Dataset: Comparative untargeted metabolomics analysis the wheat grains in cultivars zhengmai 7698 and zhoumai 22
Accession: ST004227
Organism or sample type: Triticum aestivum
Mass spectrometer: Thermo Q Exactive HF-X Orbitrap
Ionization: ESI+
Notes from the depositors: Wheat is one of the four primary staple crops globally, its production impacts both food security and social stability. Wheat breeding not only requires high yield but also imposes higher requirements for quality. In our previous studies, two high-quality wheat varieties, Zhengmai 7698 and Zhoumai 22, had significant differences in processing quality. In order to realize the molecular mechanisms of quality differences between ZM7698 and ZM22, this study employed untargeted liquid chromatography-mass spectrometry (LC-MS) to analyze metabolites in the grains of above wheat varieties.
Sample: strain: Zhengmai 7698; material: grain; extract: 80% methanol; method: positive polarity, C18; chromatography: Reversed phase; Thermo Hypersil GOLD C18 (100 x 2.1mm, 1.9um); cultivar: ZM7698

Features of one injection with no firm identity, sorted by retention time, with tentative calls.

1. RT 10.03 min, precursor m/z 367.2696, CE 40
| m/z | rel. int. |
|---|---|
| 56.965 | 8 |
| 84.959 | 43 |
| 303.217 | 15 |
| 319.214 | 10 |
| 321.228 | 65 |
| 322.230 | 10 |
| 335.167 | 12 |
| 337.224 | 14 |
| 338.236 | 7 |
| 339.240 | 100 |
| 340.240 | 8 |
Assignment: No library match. No formula scored well. Losses from the precursor: C2H4 to 339.240, C2H6O to 321.228. The spectrum may be mixed.

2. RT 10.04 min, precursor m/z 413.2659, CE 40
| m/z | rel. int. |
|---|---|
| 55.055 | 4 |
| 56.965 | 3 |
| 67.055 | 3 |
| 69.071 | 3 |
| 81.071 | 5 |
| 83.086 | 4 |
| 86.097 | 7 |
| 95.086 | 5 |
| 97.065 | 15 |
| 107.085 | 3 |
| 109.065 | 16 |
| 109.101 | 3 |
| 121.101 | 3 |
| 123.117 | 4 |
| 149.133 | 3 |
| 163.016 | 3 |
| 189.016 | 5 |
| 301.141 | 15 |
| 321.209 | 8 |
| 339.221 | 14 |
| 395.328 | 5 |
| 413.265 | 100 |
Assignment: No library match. No formula scored well. Low-mass fragments fit 149.133 C11H17+, 123.117 C9H15+, 121.101 C9H13+, 109.101 C8H13+, 109.065 C7H9O+, 107.085 C8H11+, 97.065 C6H9O+, 95.086 C7H11+, 86.097 C5H12N+, 83.086 C6H11+, 81.071 C6H9+, 69.071 C5H9+, 67.055 C5H7+, 55.055 C4H7+. The spectrum may be mixed.

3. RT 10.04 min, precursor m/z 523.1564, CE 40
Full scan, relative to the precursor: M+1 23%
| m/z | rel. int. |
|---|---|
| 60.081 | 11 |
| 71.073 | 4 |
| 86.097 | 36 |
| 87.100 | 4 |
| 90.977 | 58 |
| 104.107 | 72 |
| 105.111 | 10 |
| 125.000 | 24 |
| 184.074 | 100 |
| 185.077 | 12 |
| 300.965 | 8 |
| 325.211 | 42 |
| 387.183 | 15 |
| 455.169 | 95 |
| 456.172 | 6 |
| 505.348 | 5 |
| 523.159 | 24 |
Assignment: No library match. No formula scored well. Low-mass fragments fit 104.107 C5H14NO+, 86.097 C5H12N+, 60.081 C3H10N+.

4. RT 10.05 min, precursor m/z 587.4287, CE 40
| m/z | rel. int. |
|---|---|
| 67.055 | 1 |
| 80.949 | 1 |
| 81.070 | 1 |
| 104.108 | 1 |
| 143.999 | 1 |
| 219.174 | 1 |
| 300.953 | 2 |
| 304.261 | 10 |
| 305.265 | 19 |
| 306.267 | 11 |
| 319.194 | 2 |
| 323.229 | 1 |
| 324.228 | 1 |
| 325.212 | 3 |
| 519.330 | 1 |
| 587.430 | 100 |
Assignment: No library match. No formula scored well. Low-mass fragments fit 81.070 C6H9+, 67.055 C5H7+. The spectrum may be mixed.

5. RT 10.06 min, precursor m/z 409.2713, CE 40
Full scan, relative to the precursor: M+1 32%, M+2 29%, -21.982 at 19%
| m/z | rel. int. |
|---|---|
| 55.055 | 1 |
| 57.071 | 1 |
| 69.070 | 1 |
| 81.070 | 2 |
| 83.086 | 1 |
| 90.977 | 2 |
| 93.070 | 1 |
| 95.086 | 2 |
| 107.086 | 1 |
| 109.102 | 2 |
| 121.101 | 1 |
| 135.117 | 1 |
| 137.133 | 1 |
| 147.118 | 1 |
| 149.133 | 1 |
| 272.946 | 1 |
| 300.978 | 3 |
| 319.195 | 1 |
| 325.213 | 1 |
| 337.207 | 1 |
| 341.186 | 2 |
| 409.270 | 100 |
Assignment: Tentative composition C25H38NaO3+.
Assigned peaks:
55.055 C4H7+
57.071 C4H9+
69.070 C5H9+
81.070 C6H9+
83.086 C6H11+
93.070 C7H9+
95.086 C7H11+
107.086 C8H11+
109.102 C8H13+
121.101 C9H13+
135.117 C10H15+
137.133 C10H17+
147.118 C11H15+
149.133 C11H17+
409.270 C25H38NaO3+ precursor

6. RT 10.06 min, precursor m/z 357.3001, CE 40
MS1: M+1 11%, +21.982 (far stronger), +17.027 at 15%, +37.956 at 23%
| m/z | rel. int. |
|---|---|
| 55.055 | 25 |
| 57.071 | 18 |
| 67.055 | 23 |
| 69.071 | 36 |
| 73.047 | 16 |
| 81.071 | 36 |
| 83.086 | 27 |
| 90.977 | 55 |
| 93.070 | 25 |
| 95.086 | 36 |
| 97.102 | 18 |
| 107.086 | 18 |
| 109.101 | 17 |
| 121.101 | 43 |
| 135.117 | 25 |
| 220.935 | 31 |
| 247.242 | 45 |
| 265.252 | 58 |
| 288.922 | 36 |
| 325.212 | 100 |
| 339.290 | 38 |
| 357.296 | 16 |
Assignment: The ion is C21H41O4+. Likely class: Glycerolipids.
Assigned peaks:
55.055 C4H7+
57.071 C4H9+
67.055 C5H7+
69.071 C5H9+
81.071 C6H9+
83.086 C6H11+
93.070 C7H9+
95.086 C7H11+
97.102 C7H13+
107.086 C8H11+
109.101 C8H13+
121.101 C9H13+
135.117 C10H15+
247.242 C18H31+
265.252 C18H33O+ (C3H8O3 lost)
339.290 C21H39O3+ (H2O lost)

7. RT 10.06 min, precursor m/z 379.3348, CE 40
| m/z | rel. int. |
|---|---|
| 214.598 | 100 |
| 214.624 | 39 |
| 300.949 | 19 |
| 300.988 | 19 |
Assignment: The ion is C28H43+. This scan alone may not settle the call. The spectrum may be mixed.

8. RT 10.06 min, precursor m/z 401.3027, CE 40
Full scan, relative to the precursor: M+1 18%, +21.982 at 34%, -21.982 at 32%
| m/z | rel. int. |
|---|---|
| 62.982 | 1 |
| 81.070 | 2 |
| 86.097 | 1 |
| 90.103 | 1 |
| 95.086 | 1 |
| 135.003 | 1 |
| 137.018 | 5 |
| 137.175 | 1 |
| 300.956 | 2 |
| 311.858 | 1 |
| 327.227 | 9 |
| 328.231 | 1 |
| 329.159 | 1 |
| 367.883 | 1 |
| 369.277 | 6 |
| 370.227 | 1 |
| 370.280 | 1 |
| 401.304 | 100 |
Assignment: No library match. No formula scored well. Losses from the precursor: CH4O to 369.277. Low-mass fragments fit 95.086 C7H11+, 90.103 C3H12N3+, 86.097 C5H12N+, 81.070 C6H9+.

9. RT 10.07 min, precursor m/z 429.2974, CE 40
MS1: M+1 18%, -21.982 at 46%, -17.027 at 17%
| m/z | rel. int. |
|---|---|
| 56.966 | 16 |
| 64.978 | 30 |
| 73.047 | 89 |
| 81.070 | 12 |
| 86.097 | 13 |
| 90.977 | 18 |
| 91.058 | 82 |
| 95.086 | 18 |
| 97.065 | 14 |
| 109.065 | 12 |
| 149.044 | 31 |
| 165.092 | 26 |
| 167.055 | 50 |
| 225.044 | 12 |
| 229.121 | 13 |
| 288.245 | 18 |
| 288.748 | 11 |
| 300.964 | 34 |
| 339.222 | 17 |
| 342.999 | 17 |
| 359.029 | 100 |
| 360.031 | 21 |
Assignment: Likely siloxane background ion.

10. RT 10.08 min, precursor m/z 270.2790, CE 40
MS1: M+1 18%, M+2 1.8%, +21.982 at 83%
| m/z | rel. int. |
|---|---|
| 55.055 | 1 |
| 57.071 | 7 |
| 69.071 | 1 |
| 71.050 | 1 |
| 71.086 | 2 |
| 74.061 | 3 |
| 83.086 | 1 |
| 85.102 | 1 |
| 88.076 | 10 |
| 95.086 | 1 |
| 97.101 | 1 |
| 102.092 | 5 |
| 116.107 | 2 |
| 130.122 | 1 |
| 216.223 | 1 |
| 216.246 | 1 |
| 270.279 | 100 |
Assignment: [M+H]+ of C17H35NO; a weak lead is Heptadecanamide, CCCCCCCCCCCCCCCCC(N)=O or something close to it. Likely class: Fatty Acyls.
Structure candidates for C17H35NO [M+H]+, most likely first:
Heptadecanamide, CCCCCCCCCCCCCCCCC(N)=O 59%
something else 41%
Assigned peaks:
55.055 C4H7+
57.071 C4H9+
69.071 C5H9+
71.050 C4H7O+
71.086 C5H11+
74.061 C3H8NO+
83.086 C6H11+
85.102 C6H13+
88.076 C4H10NO+
95.086 C7H11+
97.101 C7H13+
102.092 C5H12NO+
116.107 C6H14NO+
130.122 C7H16NO+
270.279 C17H36NO+ precursor

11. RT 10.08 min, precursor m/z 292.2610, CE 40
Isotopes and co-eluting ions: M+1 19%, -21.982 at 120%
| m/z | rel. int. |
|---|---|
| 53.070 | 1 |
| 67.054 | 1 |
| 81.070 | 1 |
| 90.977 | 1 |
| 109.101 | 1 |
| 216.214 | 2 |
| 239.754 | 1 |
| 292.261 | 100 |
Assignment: The ion is C17H35NNaO+. Another ion of the same compound would help confirm this.

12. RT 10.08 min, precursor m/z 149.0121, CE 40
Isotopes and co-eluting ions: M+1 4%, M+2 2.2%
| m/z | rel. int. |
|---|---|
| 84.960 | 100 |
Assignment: Likely inorganic or metal-containing ion.

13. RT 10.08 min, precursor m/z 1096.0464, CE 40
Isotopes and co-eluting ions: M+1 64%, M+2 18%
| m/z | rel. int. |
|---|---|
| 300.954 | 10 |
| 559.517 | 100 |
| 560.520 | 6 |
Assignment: The ion is C68H136N4NaO4+. Another ion of the same compound would help confirm this. Some main peaks are unassigned, so the spectrum may be mixed.

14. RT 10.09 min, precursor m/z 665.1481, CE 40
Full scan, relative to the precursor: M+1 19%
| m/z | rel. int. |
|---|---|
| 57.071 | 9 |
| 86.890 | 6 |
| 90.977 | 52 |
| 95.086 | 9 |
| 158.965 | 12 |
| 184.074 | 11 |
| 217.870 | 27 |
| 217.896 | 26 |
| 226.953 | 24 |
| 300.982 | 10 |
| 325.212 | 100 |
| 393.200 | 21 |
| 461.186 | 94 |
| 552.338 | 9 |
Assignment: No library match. No formula scored well. Low-mass fragments fit 95.086 C7H11+, 57.071 C4H9+.

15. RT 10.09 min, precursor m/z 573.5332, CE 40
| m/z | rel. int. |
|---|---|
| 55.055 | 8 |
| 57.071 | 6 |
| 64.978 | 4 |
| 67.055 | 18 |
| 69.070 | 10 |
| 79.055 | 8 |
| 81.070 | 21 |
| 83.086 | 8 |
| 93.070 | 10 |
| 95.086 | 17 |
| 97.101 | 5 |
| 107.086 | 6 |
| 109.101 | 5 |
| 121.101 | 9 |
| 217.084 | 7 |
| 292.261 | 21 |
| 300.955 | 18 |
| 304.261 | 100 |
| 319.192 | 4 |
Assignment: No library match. No formula scored well. Low-mass fragments fit 121.101 C9H13+, 109.101 C8H13+, 107.086 C8H11+, 97.101 C7H13+, 95.086 C7H11+, 93.070 C7H9+, 83.086 C6H11+, 81.070 C6H9+, 79.055 C6H7+, 69.070 C5H9+, 67.055 C5H7+, 57.071 C4H9+, 55.055 C4H7+. The spectrum may be mixed.

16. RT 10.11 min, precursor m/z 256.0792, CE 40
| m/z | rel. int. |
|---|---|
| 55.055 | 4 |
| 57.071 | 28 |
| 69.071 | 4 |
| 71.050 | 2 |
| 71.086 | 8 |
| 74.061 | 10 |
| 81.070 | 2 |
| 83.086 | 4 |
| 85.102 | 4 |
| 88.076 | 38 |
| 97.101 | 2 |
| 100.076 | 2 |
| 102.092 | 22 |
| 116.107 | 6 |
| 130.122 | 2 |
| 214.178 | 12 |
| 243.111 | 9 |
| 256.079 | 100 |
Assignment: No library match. Formula candidates: C15H14NOS+ (83% of fragment height); C9H15NNaO6+ (83% of fragment height). Top candidate: [M+H]+ of C15H13NOS. Assuming C15H14NOS+: fragments: 81.070 C6H9+, 74.061 C3H8NO+, 71.050 C4H7O+, 69.071 C5H9+, 55.055 C4H7+. The spectrum may be mixed.

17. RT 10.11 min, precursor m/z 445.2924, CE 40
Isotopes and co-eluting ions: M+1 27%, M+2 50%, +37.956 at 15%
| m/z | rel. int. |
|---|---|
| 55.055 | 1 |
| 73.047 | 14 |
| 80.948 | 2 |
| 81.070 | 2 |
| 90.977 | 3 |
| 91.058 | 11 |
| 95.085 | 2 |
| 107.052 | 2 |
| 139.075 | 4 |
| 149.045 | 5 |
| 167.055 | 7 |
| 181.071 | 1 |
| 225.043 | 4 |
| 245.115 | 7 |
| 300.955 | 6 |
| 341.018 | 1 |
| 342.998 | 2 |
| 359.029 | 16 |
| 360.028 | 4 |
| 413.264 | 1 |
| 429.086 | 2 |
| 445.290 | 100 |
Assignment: Likely siloxane background ion.

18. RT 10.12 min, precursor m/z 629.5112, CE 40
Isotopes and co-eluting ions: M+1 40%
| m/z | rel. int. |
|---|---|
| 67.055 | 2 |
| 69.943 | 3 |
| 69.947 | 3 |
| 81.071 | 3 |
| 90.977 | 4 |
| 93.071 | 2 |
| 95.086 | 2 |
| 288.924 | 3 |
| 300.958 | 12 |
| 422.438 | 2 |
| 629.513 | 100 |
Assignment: Likely inorganic or metal-containing ion.

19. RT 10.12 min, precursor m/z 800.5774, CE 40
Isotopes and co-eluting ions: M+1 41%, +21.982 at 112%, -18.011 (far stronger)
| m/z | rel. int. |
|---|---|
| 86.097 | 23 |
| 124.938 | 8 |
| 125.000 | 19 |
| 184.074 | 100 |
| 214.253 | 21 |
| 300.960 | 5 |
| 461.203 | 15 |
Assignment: Tentative composition C44H83NO9P+. Likely class: Glycerophospholipids.
Assigned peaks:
86.097 C5H12N+
125.000 C2H6O4P+
184.074 C5H15NO4P+
214.253 C14H32N+

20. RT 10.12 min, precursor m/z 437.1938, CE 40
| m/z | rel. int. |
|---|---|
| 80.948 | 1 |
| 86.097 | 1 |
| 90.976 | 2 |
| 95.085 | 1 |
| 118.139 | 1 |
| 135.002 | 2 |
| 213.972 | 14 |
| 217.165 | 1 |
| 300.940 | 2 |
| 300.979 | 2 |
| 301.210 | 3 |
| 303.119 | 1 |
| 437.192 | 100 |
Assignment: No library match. No formula scored well. Low-mass fragments fit 95.085 C7H11+, 86.097 C5H12N+. The spectrum may be mixed.

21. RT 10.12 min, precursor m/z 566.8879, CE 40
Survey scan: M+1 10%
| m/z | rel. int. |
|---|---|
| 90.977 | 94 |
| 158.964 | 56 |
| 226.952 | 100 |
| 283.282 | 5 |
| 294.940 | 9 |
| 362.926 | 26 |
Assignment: Likely inorganic or metal-containing ion.

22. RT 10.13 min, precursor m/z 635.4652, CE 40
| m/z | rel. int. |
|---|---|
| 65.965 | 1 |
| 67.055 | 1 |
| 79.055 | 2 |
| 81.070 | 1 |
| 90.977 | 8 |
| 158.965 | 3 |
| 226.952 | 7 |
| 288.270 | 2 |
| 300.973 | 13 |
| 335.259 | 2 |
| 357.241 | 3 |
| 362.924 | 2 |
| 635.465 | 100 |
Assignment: The ion is C39H64NaO5+. Another ion of the same compound would help confirm this. The spectrum may be mixed.
